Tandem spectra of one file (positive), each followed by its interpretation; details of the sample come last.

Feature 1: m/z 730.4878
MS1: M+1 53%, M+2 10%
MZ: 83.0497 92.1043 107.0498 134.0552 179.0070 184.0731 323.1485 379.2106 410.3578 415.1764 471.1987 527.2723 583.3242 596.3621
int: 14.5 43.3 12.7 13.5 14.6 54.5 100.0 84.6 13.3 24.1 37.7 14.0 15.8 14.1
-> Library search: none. No formula scored well. Elutes at 2.2 min. Collision energy 30.

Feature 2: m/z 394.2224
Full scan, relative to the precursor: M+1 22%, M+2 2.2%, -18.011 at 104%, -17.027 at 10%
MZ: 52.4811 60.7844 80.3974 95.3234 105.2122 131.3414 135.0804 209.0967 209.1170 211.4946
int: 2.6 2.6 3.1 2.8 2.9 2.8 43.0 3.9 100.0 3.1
assignment: - - - - - - [C9H11O+] - [C12H17O3+ from *C(C)(C)c1ccc(OCC(O)CO)cc1] -
-> Likely Bisphenol A bis(2,3-dihydroxypropyl) ether, CC(C)(c1ccc(OCC(O)CO)cc1)c1ccc(OCC(O)CO)cc1 (C21H28O6, [M+NH4]+). Likely class: Benzene and substituted derivatives. (p = 0.80). Elutes at 2.2 min. Collision energy 30.
Candidates for C21H28O6 [M+NH4]+, with the chance of each: Bisphenol A bis(2,3-dihydroxypropyl) ether, CC(C)(c1ccc(OCC(O)CO)cc1)c1ccc(OCC(O)CO)cc1: 0.80; none of these: 0.20

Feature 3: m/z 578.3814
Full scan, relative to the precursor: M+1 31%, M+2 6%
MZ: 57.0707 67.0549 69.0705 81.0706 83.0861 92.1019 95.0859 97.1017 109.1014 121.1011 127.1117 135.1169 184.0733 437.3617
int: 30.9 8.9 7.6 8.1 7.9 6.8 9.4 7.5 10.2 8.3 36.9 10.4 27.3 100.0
assignment: [C4H9+] [C5H7+] [C5H9+] [C6H9+] [C6H11+] - [C7H11+] [C7H13+] [C8H13+] [C9H13+] [C8H15O+] [C10H15+] [C5H15NO4P+] -
-> Ion formula C29H57NO8P+; adduct and structure open. (p = 1.00). Elutes at 2.3 min. Collision energy 30.

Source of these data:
Sample origin: Homo sapiens
Mass spectrometer: Thermo Q Exactive Orbitrap
Method: lipidomics, positive mode
Material: cultured CD34+-derived reticulocytes
Extract: MeOH:MeCN:H2O (5:3:2)
Dataset: Complete absence of GLUT1 does not impair human terminal erythroid differentiation
